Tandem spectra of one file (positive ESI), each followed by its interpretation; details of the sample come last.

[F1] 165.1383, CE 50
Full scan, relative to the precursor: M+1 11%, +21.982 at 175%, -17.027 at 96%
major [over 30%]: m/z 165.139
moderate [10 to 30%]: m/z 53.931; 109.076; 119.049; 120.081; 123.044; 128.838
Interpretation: Ion formula probably C10H17N2+. Retention time: 1.6 min.

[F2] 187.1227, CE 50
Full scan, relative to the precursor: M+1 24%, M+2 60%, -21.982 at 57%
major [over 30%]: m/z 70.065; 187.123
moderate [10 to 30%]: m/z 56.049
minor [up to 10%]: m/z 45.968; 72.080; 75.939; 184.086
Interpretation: C12H15N2+; most likely C12H14N2 as [M+H]+. No structure assigned. Retention time: 1.6 min.
Assigned peaks: 187.123 C12H15N2+ (precursor); 72.080 C4H10N+ (loss of C8H5N); 70.065 C4H8N+ (loss of C8H7N); 56.049 C3H6N+ (loss of C9H9N)

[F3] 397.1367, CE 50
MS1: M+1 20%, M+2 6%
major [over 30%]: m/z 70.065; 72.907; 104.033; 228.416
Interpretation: Ion formula probably C16H26KN2O7+. This ion alone may not settle the call. Much of the strong signal is not assigned to this ion. Retention time: 1.6 min.

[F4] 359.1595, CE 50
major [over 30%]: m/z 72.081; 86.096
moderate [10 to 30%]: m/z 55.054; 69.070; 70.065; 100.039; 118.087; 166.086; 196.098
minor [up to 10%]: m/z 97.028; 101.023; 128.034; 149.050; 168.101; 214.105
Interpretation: C19H23N2O5+; most likely C19H22N2O5 as [M+H]+. No structure assigned. A better scan would help confirm this. The spectrum may be mixed. Retention time: 1.6 min.
Assigned peaks: 168.101 C9H14NO2+ (loss of C10H9NO3); 166.086 C9H12NO2+ (loss of C10H11NO3); 128.034 C5H6NO3+; 118.087 C5H12NO2+; 101.023 C4H5O3+; 100.039 C4H6NO2+; 97.028 C5H5O2+; 86.096 C5H12N+; 72.081 C4H10N+; 70.065 C4H8N+; 69.070 C5H9+; 55.054 C4H7+

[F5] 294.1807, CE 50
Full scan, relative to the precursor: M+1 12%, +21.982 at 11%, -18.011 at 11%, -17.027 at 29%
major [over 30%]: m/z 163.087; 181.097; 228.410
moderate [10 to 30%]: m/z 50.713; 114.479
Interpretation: C15H24N3O3+; most likely C15H23N3O3 as [M+H]+. No structure assigned. Class: Carboxylic acids and derivatives. Retention time: 1.6 min.
Assigned peaks: 181.097 C9H13N2O2+ (loss of C6H11NO); 163.087 C9H11N2O+ (loss of C6H13NO2)

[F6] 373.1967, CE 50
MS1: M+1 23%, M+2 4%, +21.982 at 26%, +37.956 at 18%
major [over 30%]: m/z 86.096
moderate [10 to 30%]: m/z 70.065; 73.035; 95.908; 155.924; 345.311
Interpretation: C17H29N2O7+; most likely C17H28N2O7 as [M+H]+. No structure assigned. Class: Carboxylic acids and derivatives. A better scan would help confirm this. Retention time: 1.6 min.
Assigned peaks: 86.096 C5H12N+; 70.065 C4H8N+

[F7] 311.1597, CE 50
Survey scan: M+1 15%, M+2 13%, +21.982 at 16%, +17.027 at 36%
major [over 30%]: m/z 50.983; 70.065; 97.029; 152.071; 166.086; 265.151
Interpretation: C15H23N2O5+; most likely C15H22N2O5 as [M+H]+. No structure assigned. Class: Carboxylic acids and derivatives. Retention time: 1.6 min.
Assigned peaks: 166.086 C9H12NO2+ (loss of C6H11NO3); 152.071 C8H10NO2+ (loss of C7H13NO3); 97.029 C5H5O2+; 70.065 C4H8N+

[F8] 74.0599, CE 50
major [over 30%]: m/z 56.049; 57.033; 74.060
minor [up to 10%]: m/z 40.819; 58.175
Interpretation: C3H8NO+; most likely C3H7NO as [M+H]+. No structure assigned. Retention time: 1.6 min.
Possible structures for C3H7NO [M+H]+ (probability): Aminoacetone, CC(=O)CN, p=39%; Propanamide, CCC(N)=O, p=9%; 2-aminoprop-2-en-1-ol, C=C(N)CO, p=3%; not listed, p=49%
Assigned peaks: 74.060 C3H8NO+ (precursor); 57.033 C3H5O+ (loss of NH3); 56.049 C3H6N+ (loss of H2O)

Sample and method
Source: Escherichia coli
MS platform: Thermo Orbitrap Exploris 240
Treatment: untreated growth control
Strain: clinical isolate
Time: 2 h
Material: culture supernatant
Sample: sample source: E coli bacteria medium supernatant; timepoint: 2h
Title: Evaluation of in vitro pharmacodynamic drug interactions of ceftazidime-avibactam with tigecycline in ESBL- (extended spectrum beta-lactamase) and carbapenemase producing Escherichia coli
